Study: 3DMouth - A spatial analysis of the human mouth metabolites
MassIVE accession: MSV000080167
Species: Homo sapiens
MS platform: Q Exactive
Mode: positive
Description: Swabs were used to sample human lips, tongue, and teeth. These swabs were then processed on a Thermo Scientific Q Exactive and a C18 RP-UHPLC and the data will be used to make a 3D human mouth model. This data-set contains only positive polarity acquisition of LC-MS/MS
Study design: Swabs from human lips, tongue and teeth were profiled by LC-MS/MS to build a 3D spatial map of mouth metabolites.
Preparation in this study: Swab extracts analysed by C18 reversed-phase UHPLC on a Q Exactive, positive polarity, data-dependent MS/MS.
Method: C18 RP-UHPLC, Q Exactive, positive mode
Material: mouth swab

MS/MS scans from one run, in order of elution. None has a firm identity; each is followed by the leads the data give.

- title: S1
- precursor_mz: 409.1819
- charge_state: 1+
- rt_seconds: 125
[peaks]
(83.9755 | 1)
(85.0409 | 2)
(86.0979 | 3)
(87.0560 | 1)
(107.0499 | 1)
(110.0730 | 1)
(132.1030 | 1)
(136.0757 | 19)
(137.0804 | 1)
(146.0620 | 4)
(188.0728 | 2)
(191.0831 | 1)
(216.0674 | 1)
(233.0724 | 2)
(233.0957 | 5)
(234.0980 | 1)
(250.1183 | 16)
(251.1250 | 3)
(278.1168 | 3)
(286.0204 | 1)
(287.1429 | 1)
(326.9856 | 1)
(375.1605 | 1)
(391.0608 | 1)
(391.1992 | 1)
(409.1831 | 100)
Small ions: 86.0979 C5H12N+, 85.0409 C3H5N2O+. Commonly read as 86.0979 (leucine or isoleucine immonium), though other structures fit.

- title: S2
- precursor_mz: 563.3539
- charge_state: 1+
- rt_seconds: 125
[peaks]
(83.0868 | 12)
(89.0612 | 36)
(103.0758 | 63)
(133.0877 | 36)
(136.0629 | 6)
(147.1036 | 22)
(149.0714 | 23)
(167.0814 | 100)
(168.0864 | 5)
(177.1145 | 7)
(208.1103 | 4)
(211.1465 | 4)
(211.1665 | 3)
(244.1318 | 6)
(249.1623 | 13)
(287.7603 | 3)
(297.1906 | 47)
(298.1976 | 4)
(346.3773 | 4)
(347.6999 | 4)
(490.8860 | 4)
Small ions: 89.0612 C4H9O2+, 83.0868 C6H11+. Commonly read as 89.0612 (polyethylene glycol unit), though other structures fit.

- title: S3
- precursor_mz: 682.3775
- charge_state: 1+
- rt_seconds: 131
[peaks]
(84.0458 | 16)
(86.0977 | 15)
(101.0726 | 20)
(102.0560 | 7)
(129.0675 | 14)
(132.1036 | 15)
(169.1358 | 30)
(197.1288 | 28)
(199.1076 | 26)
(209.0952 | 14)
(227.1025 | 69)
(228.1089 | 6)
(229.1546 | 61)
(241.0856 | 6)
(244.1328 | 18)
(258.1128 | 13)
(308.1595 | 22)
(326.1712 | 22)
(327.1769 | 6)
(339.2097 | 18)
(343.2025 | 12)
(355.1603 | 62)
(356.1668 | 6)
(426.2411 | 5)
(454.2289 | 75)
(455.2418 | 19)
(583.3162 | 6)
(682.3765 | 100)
Small ions: 102.0560 C4H8NO2+, 86.0977 C5H12N+, 84.0458 C4H6NO+. Commonly read as 86.0977 (leucine or isoleucine immonium), 84.0458 (glutamate or glutamine fragment), though other structures fit.

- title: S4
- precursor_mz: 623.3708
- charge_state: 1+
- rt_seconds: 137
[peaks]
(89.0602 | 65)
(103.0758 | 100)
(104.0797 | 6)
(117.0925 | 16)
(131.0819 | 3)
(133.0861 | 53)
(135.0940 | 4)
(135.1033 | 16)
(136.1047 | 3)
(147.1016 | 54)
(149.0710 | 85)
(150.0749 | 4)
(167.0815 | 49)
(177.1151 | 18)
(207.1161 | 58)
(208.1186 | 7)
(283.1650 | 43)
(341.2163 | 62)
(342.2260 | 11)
Small ions: 117.0925 C6H13O2+, 89.0602 C4H9O2+. Commonly read as 89.0602 (polyethylene glycol unit), though other structures fit.

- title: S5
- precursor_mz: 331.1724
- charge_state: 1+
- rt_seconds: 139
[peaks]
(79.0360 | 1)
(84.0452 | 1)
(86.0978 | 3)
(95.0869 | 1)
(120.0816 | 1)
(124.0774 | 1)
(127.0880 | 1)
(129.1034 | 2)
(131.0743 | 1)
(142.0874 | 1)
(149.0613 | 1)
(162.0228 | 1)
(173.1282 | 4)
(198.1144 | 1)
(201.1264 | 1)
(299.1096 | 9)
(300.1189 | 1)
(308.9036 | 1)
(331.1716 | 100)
Small ions: 129.1034 C6H13N2O+, 127.0880 C6H11N2O+, 120.0816 C8H10N+, 95.0869 C7H11+, 86.0978 C5H12N+, 84.0452 C4H6NO+. Commonly read as 86.0978 (leucine or isoleucine immonium), though other structures fit.

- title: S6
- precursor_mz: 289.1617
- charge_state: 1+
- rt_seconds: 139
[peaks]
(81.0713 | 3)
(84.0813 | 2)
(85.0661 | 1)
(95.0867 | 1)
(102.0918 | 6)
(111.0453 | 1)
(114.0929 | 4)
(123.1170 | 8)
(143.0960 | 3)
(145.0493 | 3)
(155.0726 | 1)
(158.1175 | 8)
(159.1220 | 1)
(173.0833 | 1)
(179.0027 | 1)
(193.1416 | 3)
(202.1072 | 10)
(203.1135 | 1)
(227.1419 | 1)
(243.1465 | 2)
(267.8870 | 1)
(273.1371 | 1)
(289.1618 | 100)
Small ions: 123.1170 C9H15+, 114.0929 C6H12NO+, 95.0867 C7H11+, 85.0661 C5H9O+, 84.0813 C5H10N+, 81.0713 C6H9+. Commonly read as 84.0813 (lysine or pipecolate immonium), though other structures fit.

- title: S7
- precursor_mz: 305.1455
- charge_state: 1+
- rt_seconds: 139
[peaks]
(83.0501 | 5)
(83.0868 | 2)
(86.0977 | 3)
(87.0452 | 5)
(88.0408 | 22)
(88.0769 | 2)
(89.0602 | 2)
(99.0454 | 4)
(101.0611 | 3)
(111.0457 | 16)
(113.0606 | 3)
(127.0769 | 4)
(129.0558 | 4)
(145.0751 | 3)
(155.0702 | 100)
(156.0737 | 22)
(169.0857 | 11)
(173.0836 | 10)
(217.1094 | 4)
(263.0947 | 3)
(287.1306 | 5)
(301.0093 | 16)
Likely formula C14H22N2O4 ([M+Na]+, ion C14H22N2NaO4+). This ion alone may not settle the call. Confidence 0.85.
Annotated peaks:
173.0836 C11H11NO+•
169.0857 C9H13O3+
129.0558 C6H9O3+
127.0769 C7H11O2+
99.0454 C5H7O2+
88.0408 C3H6NO2+
87.0452 C4H7O2+
83.0501 C5H7O+

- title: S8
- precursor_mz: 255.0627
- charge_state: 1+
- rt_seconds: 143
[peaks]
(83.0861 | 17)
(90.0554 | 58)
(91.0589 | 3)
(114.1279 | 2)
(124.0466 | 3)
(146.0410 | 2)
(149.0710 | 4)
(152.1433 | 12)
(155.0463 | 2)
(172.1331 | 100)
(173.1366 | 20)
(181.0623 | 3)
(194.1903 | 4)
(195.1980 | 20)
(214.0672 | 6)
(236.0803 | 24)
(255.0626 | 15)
The ion is C10H16KO5+. This ion alone may not settle the call. Much of the strong signal is not assigned to this ion.

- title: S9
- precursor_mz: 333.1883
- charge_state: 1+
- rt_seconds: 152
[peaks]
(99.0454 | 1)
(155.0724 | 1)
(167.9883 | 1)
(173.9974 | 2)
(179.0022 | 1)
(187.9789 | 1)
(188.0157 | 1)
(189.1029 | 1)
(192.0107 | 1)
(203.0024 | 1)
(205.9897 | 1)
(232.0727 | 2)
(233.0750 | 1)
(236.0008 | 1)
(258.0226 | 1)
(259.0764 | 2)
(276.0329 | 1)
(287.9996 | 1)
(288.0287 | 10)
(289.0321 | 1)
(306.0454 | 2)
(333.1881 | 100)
Best ion formula, uncertain: C14H30NaO7+. This ion alone may not settle the call.

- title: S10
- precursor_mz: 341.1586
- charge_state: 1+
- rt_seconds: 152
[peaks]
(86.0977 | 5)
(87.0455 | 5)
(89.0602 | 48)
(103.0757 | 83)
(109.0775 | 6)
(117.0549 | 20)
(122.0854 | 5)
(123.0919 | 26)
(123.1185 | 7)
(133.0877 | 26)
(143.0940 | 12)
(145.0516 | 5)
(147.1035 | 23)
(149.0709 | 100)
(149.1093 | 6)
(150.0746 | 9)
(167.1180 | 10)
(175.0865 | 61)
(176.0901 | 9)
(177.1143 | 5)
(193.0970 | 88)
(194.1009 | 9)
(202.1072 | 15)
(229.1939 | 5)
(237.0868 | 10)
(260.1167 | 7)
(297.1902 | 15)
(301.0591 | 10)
Formula candidates: C11H26N4O6P+ 0.09. Small ions: 123.0919 C7H11N2+, 117.0549 C5H9O3+, 109.0775 C6H9N2+, 89.0602 C4H9O2+, 87.0455 C4H7O2+. Commonly read as 89.0602 (polyethylene glycol unit), though other structures fit.

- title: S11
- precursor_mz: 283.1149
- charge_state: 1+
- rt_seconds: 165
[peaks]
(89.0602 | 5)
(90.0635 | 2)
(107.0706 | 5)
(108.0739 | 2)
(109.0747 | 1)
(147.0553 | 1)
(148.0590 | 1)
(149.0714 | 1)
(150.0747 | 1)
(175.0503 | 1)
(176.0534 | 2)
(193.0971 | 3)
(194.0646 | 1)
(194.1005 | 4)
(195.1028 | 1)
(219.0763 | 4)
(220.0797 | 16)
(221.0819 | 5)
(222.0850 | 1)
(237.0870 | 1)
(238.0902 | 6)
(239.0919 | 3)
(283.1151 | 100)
The ion is C12H20NaO6+. This ion alone may not settle the call.

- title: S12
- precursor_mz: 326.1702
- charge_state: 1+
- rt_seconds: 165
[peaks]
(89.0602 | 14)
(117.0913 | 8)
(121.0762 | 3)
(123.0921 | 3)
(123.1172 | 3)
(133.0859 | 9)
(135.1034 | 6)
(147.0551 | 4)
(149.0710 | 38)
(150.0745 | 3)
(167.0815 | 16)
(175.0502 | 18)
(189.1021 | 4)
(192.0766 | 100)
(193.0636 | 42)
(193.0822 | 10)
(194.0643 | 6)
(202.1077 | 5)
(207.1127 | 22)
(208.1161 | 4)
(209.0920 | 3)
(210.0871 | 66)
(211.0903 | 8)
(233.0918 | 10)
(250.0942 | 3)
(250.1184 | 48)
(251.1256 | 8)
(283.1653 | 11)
Best ion formula, uncertain: C15H24N3O5+. Confidence 0.65.
Annotated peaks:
283.1653 C14H23N2O4+
250.1184 C12H16N3O3+
233.0918 C12H13N2O3+
210.0871 C9H12N3O3+
207.1127 C11H15N2O2+
202.1077 C9H16NO4+
193.0636 C12H7N3+•
192.0766 C9H10N3O2+
189.1021 C11H13N2O+
175.0502 C9H7N2O2+
167.0815 C8H11N2O2+
149.0710 C8H9N2O+
117.0913 C6H13O2+
89.0602 C4H9O2+

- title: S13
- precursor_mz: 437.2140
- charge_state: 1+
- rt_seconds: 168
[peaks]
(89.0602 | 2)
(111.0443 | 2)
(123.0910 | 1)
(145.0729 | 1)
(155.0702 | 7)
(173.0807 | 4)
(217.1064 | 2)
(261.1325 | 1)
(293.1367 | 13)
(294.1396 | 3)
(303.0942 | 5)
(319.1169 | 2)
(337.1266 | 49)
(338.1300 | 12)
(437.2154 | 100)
[M+K]+ of C18H38O9; best candidate, uncertain: COCCOCCOCCOCCOCCOCCOCCOCCOC. This ion alone may not settle the call. Confidence 0.70.
Annotated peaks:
437.2154 precursor
337.1266 C12H26KO8+
173.0807 C8H13O4+
89.0602 C4H9O2+

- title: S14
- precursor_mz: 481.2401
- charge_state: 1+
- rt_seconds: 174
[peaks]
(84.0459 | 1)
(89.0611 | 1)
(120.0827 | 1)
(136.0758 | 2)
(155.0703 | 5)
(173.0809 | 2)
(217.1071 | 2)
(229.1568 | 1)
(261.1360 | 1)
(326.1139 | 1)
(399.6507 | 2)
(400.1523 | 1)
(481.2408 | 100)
Small ions: 89.0611 C4H9O2+, 84.0459 C4H6NO+. Commonly read as 89.0611 (polyethylene glycol unit), 84.0459 (glutamate or glutamine fragment), though other structures fit.

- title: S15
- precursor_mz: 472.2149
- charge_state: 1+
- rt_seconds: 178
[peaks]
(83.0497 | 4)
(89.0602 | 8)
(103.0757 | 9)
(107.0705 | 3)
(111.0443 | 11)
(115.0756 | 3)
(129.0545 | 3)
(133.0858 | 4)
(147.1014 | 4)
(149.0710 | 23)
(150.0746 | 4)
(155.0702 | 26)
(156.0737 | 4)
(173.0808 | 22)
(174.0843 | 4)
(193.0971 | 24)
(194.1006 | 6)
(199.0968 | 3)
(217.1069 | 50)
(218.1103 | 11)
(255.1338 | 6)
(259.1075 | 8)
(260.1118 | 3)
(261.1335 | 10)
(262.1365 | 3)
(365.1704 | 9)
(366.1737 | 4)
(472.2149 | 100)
Small ions: 107.0705 C4H11O3+, 89.0602 C4H9O2+. Commonly read as 89.0602 (polyethylene glycol unit), though other structures fit.

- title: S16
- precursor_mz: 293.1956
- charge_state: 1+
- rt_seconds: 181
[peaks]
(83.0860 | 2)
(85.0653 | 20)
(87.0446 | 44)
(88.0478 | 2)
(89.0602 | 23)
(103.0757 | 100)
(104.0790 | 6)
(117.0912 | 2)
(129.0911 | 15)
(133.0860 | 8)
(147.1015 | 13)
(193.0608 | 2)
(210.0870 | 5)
Likely formula C14H28O6 ([M+H]+, ion C14H29O6+). Confidence 0.84.
Ranked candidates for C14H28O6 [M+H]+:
C=CCOCCOCCOCCOCCOCCOC: 0.47
2,12-dimethyl-1,4,7,10,13,16-hexaoxacyclooctadecane, CC1COCCOCCOCC(C)OCCOCCO1: 0.03
something else: 0.50
Annotated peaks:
147.1015 C7H15O3+
129.0911 C7H13O2+
103.0757 C5H11O2+
89.0602 C4H9O2+
87.0446 C4H7O2+
85.0653 C5H9O+

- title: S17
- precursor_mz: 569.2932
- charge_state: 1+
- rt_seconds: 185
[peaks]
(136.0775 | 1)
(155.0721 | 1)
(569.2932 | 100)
Best ion formula, uncertain: C24H50NaO11S+. This ion alone may not settle the call.

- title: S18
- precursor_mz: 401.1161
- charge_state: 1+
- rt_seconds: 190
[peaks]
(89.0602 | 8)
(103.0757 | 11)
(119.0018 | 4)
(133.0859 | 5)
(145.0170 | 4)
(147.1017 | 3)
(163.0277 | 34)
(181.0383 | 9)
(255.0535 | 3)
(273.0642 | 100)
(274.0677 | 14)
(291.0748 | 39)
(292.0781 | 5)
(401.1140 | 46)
Formula candidates: C12H25N4O7S2+ 0.09. Small ions: 89.0602 C4H9O2+.

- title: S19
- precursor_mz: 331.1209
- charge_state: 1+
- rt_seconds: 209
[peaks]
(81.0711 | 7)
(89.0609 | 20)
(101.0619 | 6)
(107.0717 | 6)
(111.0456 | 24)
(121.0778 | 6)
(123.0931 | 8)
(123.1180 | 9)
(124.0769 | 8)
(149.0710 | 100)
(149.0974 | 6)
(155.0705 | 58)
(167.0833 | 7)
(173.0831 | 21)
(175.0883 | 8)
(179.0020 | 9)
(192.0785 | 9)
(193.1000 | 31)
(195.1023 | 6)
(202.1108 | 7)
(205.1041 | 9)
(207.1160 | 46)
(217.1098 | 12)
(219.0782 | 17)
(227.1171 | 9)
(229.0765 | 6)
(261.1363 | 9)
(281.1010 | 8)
Formula candidates: C17H20N2O3P+ 0.49. Small ions: 149.0974 C10H13O+, 124.0769 C7H10NO+, 123.1180 C9H15+, 123.0931 C7H11N2+, 111.0456 C6H7O2+, 89.0609 C4H9O2+, 81.0711 C6H9+. Commonly read as 89.0609 (polyethylene glycol unit), though other structures fit.
